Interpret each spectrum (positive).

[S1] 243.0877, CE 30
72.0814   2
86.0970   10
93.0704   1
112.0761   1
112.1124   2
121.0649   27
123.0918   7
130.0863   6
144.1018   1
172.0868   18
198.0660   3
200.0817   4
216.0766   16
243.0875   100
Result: [M+H]+ of C12H10N4O2; best candidate, uncertain: lumichrome, Cc1cc2nc3[nH]c(=O)[nH]c(=O)c3nc2cc1C. Likely class: Pteridines and derivatives.
Candidates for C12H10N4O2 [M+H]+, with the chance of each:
lumichrome, Cc1cc2nc3[nH]c(=O)[nH]c(=O)c3nc2cc1C (58%)
9,10-dimethylbenzo[g]pteridine-2,4-dione, Cc1cccc2nc3c(=O)[nH]c(=O)nc-3n(C)c12 (3%)
none of these (39%)
Assigned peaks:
m/z 243.0875 precursor
m/z 216.0766 C11H10N3O2+
m/z 200.0817 C11H10N3O+
m/z 198.0660 C11H8N3O+
m/z 172.0868 C10H10N3+
m/z 121.0649 C8H9O+

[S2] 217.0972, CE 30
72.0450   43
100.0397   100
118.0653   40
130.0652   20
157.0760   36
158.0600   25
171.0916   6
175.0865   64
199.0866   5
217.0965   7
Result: [M+H]+ of C12H12N2O2; best candidate, uncertain: N-Acetyl-beta-oxotryptamine, CC(=O)NCC(=O)c1c[nH]c2ccccc12.
Candidates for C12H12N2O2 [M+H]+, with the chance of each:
N-Acetyl-beta-oxotryptamine, CC(=O)NCC(=O)c1c[nH]c2ccccc12 (70%)
N-[(1S)-1-(1H-indol-3-yl)-2-oxoethyl]acetamide, CC(=O)NC(C=O)c1c[nH]c2ccccc12 (4%)
none of these (26%)
Assigned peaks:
m/z 217.0965 precursor
m/z 199.0866 C12H11N2O+
m/z 175.0865 C10H11N2O+
m/z 171.0916 C11H11N2+
m/z 158.0600 C10H8NO+
m/z 157.0760 C10H9N2+
m/z 130.0652 C9H8N+
m/z 118.0653 C8H8N+
m/z 100.0397 C4H6NO2+
m/z 72.0450 C3H6NO+

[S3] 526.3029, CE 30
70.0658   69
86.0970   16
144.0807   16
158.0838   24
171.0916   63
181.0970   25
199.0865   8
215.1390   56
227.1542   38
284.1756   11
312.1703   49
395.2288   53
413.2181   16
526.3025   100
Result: Ion formula probably C28H40N5O5+.
Candidates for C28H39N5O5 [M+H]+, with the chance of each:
CC(C)CC1NC(C(=O)NCC(=O)N2CCCC2C(=O)NC(C(=O)O)C(C)C)Cc2c[nH]c3cccc1c23 (in silico) (11%)
none of these (89%)
Assigned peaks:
m/z 526.3025 precursor
m/z 413.2181 C22H29N4O4+
m/z 395.2288 C19H31N4O5+
m/z 312.1703 C18H22N3O2+
m/z 284.1756 C17H22N3O+
m/z 227.1542 C15H19N2+
m/z 215.1390 C10H19N2O3+
m/z 199.0865 C12H11N2O+
m/z 181.0970 C9H13N2O2+
m/z 171.0916 C11H11N2+
m/z 158.0838 C10H10N2+•
m/z 144.0807 C10H10N+
m/z 86.0970 C5H12N+
m/z 70.0658 C4H8N+

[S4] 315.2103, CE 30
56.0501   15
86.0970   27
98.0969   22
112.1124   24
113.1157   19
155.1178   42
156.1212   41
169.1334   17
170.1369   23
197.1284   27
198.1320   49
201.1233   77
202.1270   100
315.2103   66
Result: Ion formula probably C15H28N3O4+. What was isolated is the M+1 isotope of that ion.

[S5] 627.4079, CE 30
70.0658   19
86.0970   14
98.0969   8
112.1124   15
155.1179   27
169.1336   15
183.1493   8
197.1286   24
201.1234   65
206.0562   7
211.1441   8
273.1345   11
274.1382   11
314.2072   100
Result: Possibly a dimer of the ion at 314.2072. Formula candidates: C30H55N6O8+ (83% of fragment height). By mass alone: 169.1336 C9H17N2O+, 155.1179 C8H15N2O+, 112.1124 C7H14N+, 98.0969 C6H12N+.

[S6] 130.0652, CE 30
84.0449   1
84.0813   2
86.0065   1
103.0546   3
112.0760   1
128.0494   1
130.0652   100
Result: Composition C9H8N+; not identified further. May be an in-source fragment.

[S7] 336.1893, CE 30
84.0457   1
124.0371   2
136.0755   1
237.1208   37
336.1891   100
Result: Ion formula probably C15H27N3NaO4+.
Candidates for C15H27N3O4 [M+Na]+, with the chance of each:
Val-Pro-Val, CC(C)C(N)C(=O)N1CCCC1C(=O)NC(C(=O)O)C(C)C (17%)
Pro-Val-Val, CC(C)C(NC(=O)C(NC(=O)C1CCCN1)C(C)C)C(=O)O (9%)
Val-Val-Pro, CC(C)C(N)C(=O)NC(C(=O)N1CCCC1C(=O)O)C(C)C (4%)
none of these (70%)
Assigned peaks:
m/z 336.1891 precursor
m/z 237.1208 C10H18N2NaO3+
m/z 124.0371 C4H7NNaO2+

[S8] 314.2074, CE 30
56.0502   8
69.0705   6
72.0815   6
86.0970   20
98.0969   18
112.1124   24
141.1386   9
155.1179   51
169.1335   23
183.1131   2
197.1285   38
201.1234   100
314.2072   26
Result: Ion C15H28N3O4+, likely [M+H]+ of C15H27N3O4; structure open. Likely class: Carboxylic acids and derivatives.
Assigned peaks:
m/z 314.2072 precursor
m/z 201.1234 C9H17N2O3+
m/z 197.1285 C10H17N2O2+
m/z 169.1335 C9H17N2O+
m/z 155.1179 C8H15N2O+
m/z 141.1386 C8H17N2+
m/z 112.1124 C7H14N+
m/z 98.0969 C6H12N+
m/z 86.0970 C5H12N+
m/z 72.0815 C4H10N+
m/z 69.0705 C5H9+
m/z 56.0502 C3H6N+

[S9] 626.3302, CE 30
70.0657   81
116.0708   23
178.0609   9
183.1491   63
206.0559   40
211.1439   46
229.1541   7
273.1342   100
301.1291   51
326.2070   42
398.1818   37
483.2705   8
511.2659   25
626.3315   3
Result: Ion C31H44N7O7+, likely [M+H]+ of C31H43N7O7; structure open.
Assigned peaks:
m/z 626.3315 precursor
m/z 511.2659 C26H35N6O5+
m/z 483.2705 C25H35N6O4+
m/z 398.1818 C20H24N5O4+
m/z 326.2070 C16H28N3O4+
m/z 229.1541 C11H21N2O3+
m/z 211.1439 C11H19N2O2+
m/z 206.0559 C9H8N3O3+
m/z 183.1491 C10H19N2O+
m/z 178.0609 C8H8N3O2+
m/z 116.0708 C5H10NO2+
m/z 70.0657 C4H8N+

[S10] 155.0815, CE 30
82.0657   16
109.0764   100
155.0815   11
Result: Composition C7H11N2O2+; not identified further. May be an in-source fragment.
Assigned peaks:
m/z 155.0815 precursor
m/z 109.0764 C6H9N2+
m/z 82.0657 C5H8N+

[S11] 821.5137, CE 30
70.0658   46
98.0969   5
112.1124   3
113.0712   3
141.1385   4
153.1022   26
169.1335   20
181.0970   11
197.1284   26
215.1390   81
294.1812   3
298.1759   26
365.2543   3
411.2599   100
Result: Ion C40H69N8O10+, likely [2M+H]+ of C20H34N4O5; structure open. This ion alone may not settle the call.
Assigned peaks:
m/z 298.1759 C14H24N3O4+
m/z 215.1390 C10H19N2O3+
m/z 197.1284 C10H17N2O2+
m/z 181.0970 C9H13N2O2+
m/z 169.1335 C9H17N2O+
m/z 153.1022 C8H13N2O+
m/z 98.0969 C6H12N+
m/z 70.0658 C4H8N+

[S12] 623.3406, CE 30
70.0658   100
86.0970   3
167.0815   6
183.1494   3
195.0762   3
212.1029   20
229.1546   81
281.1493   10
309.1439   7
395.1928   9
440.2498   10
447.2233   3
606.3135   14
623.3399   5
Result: Ion C29H47N6O9+, likely [M+H]+ of C29H46N6O9; structure open.
Assigned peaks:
m/z 623.3399 precursor
m/z 606.3135 C29H44N5O9+
m/z 440.2498 C20H34N5O6+
m/z 395.1928 C18H27N4O6+
m/z 309.1439 C15H21N2O5+
m/z 281.1493 C14H21N2O4+
m/z 229.1546 C11H21N2O3+
m/z 212.1029 C9H14N3O3+
m/z 167.0815 C8H11N2O2+
m/z 70.0658 C4H8N+

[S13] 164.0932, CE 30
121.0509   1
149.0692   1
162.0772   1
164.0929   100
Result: [M+H]+ of C7H9N5; best candidate, uncertain: 6-dimethylaminopurine, CN(C)c1ncnc2nc[nH]c12.
Candidates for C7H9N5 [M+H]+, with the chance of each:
6-dimethylaminopurine, CN(C)c1ncnc2nc[nH]c12 (59%)
N,N-dimethyl-1H-imidazo[4,5-d]pyridazin-4-amine, CN(C)c1nncc2[nH]cnc12 (3%)
none of these (38%)
Assigned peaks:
m/z 164.0929 precursor
m/z 149.0692 C6H7N5+•
m/z 121.0509 C5H5N4+

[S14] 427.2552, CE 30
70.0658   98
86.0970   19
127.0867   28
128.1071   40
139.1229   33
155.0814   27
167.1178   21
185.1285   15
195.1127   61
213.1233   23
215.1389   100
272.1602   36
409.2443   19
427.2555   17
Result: Ion C20H35N4O6+, likely [M+H]+ of C20H34N4O6; structure open. Likely class: Polypeptides.
Candidates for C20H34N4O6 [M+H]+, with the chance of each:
CC(=O)NC(CC(C)C)C(=O)NCC(=O)N1CCCC1C(=O)NC(C(=O)O)C(C)C (in silico) (12%)
none of these (88%)
Assigned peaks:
m/z 427.2555 precursor
m/z 409.2443 C20H33N4O5+
m/z 272.1602 C12H22N3O4+
m/z 215.1389 C10H19N2O3+
m/z 213.1233 C10H17N2O3+
m/z 195.1127 C10H15N2O2+
m/z 185.1285 C9H17N2O2+
m/z 167.1178 C9H15N2O+
m/z 155.0814 C7H11N2O2+
m/z 139.1229 C8H15N2+
m/z 128.1071 C7H14NO+
m/z 127.0867 C6H11N2O+
m/z 86.0970 C5H12N+
m/z 70.0658 C4H8N+

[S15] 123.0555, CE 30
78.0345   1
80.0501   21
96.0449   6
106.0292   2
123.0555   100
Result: [M+H]+ of C6H6N2O, probably Nicotinamide, NC(=O)c1cccnc1. Likely class: Pyridines and derivatives.
Candidates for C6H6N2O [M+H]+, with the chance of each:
Nicotinamide, NC(=O)c1cccnc1 (89%)
none of these (11%)
Assigned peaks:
m/z 123.0555 precursor
m/z 106.0292 C6H4NO+
m/z 96.0449 C5H6NO+
m/z 80.0501 C5H6N+

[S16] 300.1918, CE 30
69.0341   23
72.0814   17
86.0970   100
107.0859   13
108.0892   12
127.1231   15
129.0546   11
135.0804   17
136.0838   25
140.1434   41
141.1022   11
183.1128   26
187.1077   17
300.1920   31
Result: Ion C14H26N3O4+, likely [M+H]+ of C14H25N3O4; structure open.
Assigned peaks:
m/z 300.1920 precursor
m/z 187.1077 C8H15N2O3+
m/z 183.1128 C9H15N2O2+
m/z 141.1022 C7H13N2O+
m/z 140.1434 C9H18N+
m/z 135.0804 C9H11O+
m/z 129.0546 C6H9O3+
m/z 127.1231 C7H15N2+
m/z 107.0859 C8H11+
m/z 86.0970 C5H12N+
m/z 72.0814 C4H10N+
m/z 69.0341 C4H5O+

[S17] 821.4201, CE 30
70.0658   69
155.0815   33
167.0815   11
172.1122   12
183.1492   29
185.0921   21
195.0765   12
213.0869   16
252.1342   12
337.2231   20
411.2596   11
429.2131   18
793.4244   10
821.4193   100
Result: Ion C41H57N8O10+, likely [M+H]+ of C41H56N8O10; structure open. Likely class: Carboxylic acids and derivatives.
Assigned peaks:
m/z 821.4193 precursor
m/z 793.4244 C40H57N8O9+
m/z 252.1342 C12H18N3O3+
m/z 213.0869 C9H13N2O4+
m/z 195.0765 C9H11N2O3+
m/z 185.0921 C8H13N2O3+
m/z 183.1492 C10H19N2O+
m/z 172.1122 C12H14N+
m/z 167.0815 C8H11N2O2+
m/z 155.0815 C7H11N2O2+
m/z 70.0658 C4H8N+

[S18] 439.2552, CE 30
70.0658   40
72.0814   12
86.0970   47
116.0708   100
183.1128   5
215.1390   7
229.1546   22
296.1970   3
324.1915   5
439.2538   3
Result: Ion C21H35N4O6+, likely [M+H]+ of C21H34N4O6; structure open.
Candidates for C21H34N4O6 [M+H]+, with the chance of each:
CC(C)CC(NC(=O)C(NC(=O)C1CCC(=O)N1)C(C)C)C(=O)N1CCCC1C(=O)O (in silico) (6%)
CCC(C)C(NC(=O)C(NC(=O)C1CCC(=O)N1)C(C)C)C(=O)N1CCCC1C(=O)O (in silico) (5%)
none of these (89%)
Assigned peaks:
m/z 439.2538 precursor
m/z 324.1915 C16H26N3O4+
m/z 229.1546 C11H21N2O3+
m/z 215.1390 C10H19N2O3+
m/z 183.1128 C9H15N2O2+
m/z 116.0708 C5H10NO2+
m/z 86.0970 C5H12N+
m/z 72.0814 C4H10N+
m/z 70.0658 C4H8N+

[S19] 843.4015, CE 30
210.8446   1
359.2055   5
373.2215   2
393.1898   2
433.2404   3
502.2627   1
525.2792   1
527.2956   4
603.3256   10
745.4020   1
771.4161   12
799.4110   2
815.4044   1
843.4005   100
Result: Ion formula probably C41H56N8NaO10+.
Assigned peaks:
m/z 843.4005 precursor
m/z 799.4110 C40H56N8NaO8+
m/z 771.4161 C39H56N8NaO7+
m/z 359.2055 C17H28N4NaO3+

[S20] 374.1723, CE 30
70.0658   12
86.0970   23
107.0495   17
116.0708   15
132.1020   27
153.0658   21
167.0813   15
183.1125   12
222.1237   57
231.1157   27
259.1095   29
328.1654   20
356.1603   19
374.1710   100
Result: By mass alone: 167.0813 C8H11N2O2+, 153.0658 C7H9N2O2+, 132.1020 C6H14NO2+, 116.0708 C5H10NO2+, 107.0495 C7H7O+, 86.0970 C5H12N+. Commonly read as 86.0970 (leucine or isoleucine immonium), though other structures fit.

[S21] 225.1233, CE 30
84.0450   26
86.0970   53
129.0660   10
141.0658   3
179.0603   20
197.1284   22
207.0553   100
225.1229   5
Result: Composition C11H17N2O3+; not identified further. This ion alone may not settle the call.

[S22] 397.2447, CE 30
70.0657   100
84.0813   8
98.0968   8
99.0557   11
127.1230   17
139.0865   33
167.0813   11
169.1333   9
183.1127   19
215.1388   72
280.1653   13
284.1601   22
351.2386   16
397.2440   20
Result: Ion C19H33N4O5+, likely [M+H]+ of C19H32N4O5; structure open.
Assigned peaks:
m/z 397.2440 precursor
m/z 351.2386 C18H31N4O3+
m/z 284.1601 C13H22N3O4+
m/z 280.1653 C14H22N3O3+
m/z 215.1388 C10H19N2O3+
m/z 183.1127 C9H15N2O2+
m/z 169.1333 C9H17N2O+
m/z 167.0813 C8H11N2O2+
m/z 139.0865 C7H11N2O+
m/z 127.1230 C7H15N2+
m/z 99.0557 C4H7N2O+
m/z 98.0968 C6H12N+
m/z 84.0813 C5H10N+
m/z 70.0657 C4H8N+

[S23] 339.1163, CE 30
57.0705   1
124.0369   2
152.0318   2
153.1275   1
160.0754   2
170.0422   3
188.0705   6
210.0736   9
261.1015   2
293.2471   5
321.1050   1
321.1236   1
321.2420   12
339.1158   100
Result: Ion C13H20N2NaO7+, likely [M+Na]+ of C13H20N2O7; structure open. Likely class: Carboxylic acids and derivatives. This ion alone may not settle the call.
Assigned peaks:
m/z 339.1158 precursor
m/z 321.1050 C13H18N2NaO6+
m/z 210.0736 C8H13NNaO4+
m/z 188.0705 C11H10NO2+
m/z 170.0422 C5H9NNaO4+
m/z 160.0754 C10H10NO+
m/z 153.1275 C10H17O+
m/z 152.0318 C5H7NNaO3+
m/z 124.0369 C4H7NNaO2+
m/z 57.0705 C4H9+

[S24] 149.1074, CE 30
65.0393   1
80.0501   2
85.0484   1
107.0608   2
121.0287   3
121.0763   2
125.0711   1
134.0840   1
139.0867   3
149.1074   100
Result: Composition C9H13N2+; not identified further.

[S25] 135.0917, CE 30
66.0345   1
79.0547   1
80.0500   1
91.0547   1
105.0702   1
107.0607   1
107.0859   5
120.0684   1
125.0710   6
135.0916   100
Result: Ion formula probably C8H11N2+.

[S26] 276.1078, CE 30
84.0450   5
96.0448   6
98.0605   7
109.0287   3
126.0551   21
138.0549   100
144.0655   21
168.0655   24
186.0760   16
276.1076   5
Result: [M+H-H2O]+ of C11H19NO8, probably N-Acetylmuramic Acid, CC(=O)NC1C(O)OC(CO)C(O)C1OC(C)C(=O)O. Likely class: Organooxygen compounds.
Candidates, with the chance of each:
N-Acetylmuramic Acid, CC(=O)NC1C(O)OC(CO)C(O)C1OC(C)C(=O)O as [M+H-H2O]+ (77%)
CC(O)=NC1C2OCC(O2)C(O)C1OC(C)C(=O)O as [M+H]+ (13%)
none of these (10%)
Assigned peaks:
m/z 276.1076 precursor
m/z 186.0760 C8H12NO4+
m/z 168.0655 C8H10NO3+
m/z 144.0655 C6H10NO3+
m/z 138.0549 C7H8NO2+
m/z 126.0551 C6H8NO2+
m/z 98.0605 C5H8NO+
m/z 96.0448 C5H6NO+
m/z 84.0450 C4H6NO+

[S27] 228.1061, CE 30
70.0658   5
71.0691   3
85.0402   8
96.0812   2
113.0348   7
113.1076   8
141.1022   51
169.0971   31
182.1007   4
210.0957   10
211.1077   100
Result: Composition C10H15N2O4+; not identified further. What was isolated is the M+1 isotope of that ion.

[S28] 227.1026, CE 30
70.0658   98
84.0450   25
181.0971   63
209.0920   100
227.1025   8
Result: Tentatively Cyclo(Pro-Glu), O=C(O)CCC1NC(=O)C2CCCN2C1=O or a related isomer (C10H14N2O4, [M+H]+). Likely class: Carboxylic acids and derivatives.
Candidates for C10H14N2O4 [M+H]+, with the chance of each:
Cyclo(Pro-Glu), O=C(O)CCC1NC(=O)C2CCCN2C1=O (59%)
PyroGlu-Pro, O=C1CCC(C(=O)N2CCCC2C(=O)O)N1 (4%)
O=C(O)C1CCC(=O)N1C(=O)C1CCCN1 (3%)
none of these (34%)
Assigned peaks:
m/z 227.1025 precursor
m/z 209.0920 C10H13N2O3+
m/z 181.0971 C9H13N2O2+
m/z 84.0450 C4H6NO+
m/z 70.0658 C4H8N+

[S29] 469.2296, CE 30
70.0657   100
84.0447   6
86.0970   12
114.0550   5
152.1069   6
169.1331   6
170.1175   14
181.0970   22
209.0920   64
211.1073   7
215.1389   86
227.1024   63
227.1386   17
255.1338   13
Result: Ion formula probably C21H33N4O8+.
Assigned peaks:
m/z 255.1338 C12H19N2O4+
m/z 227.1386 C11H19N2O3+
m/z 227.1024 C10H15N2O4+
m/z 215.1389 C10H19N2O3+
m/z 211.1073 C10H15N2O3+
m/z 209.0920 C10H13N2O3+
m/z 181.0970 C9H13N2O2+
m/z 170.1175 C9H16NO2+
m/z 169.1331 C9H17N2O+
m/z 152.1069 C9H14NO+
m/z 114.0550 C5H8NO2+
m/z 86.0970 C5H12N+
m/z 84.0447 C4H6NO+
m/z 70.0657 C4H8N+
